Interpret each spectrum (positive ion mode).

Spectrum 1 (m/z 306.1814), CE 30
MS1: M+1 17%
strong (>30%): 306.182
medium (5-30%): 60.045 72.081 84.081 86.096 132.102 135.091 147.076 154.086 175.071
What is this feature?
Tentative formulas, best first: C16H24N3O3+ 0.54. The first would be C16H23N3O3 as [M+H]+. If C16H24N3O3+: fragments: 154.086 C8H12NO2+, 147.076 C5H11N2O3+, 135.091 C8H11N2+, 132.102 C6H14NO2+, 86.096 C5H12N+, 84.081 C5H10N+, 72.081 C4H10N+, 60.045 C2H6NO+. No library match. Eluted at 252 s.

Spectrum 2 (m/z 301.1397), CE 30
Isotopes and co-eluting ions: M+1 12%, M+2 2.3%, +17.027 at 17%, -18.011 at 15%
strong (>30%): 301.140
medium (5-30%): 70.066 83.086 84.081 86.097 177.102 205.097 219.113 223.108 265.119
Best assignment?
Tentative composition C13H21N2O6+. This spectrum alone may not be enough to confirm it. Eluted at 253 s.
Annotated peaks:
70.066: C4H8N+
83.086: C6H11+
84.081: C5H10N+
86.097: C5H12N+
177.102: C10H13N2O+
205.097: C11H13N2O2+ loss of C2H8O4
219.113: C12H15N2O2+ loss of CH6O4
223.108: C11H15N2O3+ loss of C2H6O3
265.119: C13H17N2O4+ loss of 2 H2O
301.140: C13H21N2O6+ (precursor)

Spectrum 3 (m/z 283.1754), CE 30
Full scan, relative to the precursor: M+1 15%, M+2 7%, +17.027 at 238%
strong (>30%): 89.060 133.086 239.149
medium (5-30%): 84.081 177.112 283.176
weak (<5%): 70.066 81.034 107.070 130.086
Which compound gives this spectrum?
[M+H]+ of C12H26O7, probably Hexaethylene glycol, OCCOCCOCCOCCOCCOCCO. Likely class: Organooxygen compounds. Eluted at 260 s.
Annotated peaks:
81.034: C5H5O+
89.060: C4H9O2+ (*CCOCCO)
133.086: C6H13O3+ (*CCOCCOCCO)
177.112: C8H17O4+ (*CCOCCOCCOCCO)
239.149: C10H23O6+ loss of C2H4O
283.176: C12H27O7+ (precursor)
Ranked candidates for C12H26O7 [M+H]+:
Hexaethylene glycol, OCCOCCOCCOCCOCCOCCO (0.88)
none of these (0.12)

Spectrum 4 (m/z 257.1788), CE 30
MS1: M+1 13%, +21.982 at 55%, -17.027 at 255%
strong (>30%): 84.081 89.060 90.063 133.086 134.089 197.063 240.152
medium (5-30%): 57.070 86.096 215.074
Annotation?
Composition C10H26NO6+; not identified further. The selected precursor is its M+1 isotope peak. Eluted at 261 s.

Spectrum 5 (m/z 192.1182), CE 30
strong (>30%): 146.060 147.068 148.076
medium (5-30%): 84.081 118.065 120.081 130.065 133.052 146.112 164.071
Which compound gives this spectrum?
Low-mass fragments fit 84.081 C5H10N+. Commonly read as 84.081 (lysine or pipecolate immonium), though other structures fit. No formula scored well. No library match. The spectrum may be mixed. Eluted at 264 s.

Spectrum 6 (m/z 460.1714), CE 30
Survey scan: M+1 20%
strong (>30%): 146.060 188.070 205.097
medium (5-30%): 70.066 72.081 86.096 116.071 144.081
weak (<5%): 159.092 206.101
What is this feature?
Tentative formulas, best first: C22H26N3O8+ 0.85. The first would be C22H25N3O8 as [M+H]+. If C22H26N3O8+: fragment formulas: 205.097 C11H13N2O2+, 188.070 C11H10NO2+, 159.092 C10H11N2+, 146.060 C9H8NO+, 144.081 C10H10N+, 116.071 C5H10NO2+, 86.096 C5H12N+, 72.081 C4H10N+, 70.066 C4H8N+. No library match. Eluted at 265 s.

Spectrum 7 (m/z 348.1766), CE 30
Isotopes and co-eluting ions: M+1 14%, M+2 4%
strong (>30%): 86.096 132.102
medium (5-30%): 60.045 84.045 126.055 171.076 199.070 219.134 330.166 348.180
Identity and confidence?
Tentatively Ser-Glu-Ile, CCC(C)C(NC(=O)C(CCC(=O)O)NC(=O)C(N)CO)C(=O)O or a related isomer (C14H25N3O7, [M+H]+). Eluted at 267 s.
Annotated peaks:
60.045: C2H6NO+
84.045: C4H6NO+
86.096: C5H12N+
126.055: C6H8NO2+
132.102: C6H14NO2+
171.076: C7H11N2O3+
199.070: C8H11N2O4+
219.134: C9H19N2O4+
330.166: C14H24N3O6+ loss of H2O
348.180: C14H26N3O7+ (precursor)
Ranked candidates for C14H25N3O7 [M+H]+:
Ser-Glu-Ile, CCC(C)C(NC(=O)C(CCC(=O)O)NC(=O)C(N)CO)C(=O)O (0.11)
Ser-Glu-Leu, CC(C)CC(NC(=O)C(CCC(=O)O)NC(=O)C(N)CO)C(=O)O (0.11)
none of these (0.78)

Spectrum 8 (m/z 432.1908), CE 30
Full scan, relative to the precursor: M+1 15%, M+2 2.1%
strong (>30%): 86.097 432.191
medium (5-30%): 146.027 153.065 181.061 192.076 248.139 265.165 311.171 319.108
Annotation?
Tentative composition C17H30N5O6S+. Eluted at 267 s.
Annotated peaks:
86.097: C5H12N+
146.027: C5H8NO2S+
153.065: C7H9N2O2+
181.061: C8H9N2O3+
192.076: C9H10N3O2+
248.139: C13H18N3O2+
311.171: C14H23N4O4+
319.108: C11H19N4O5S+
432.191: C17H30N5O6S+ (precursor)

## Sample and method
Acquired on: Thermo Scientific Q Exactive Plus
Repository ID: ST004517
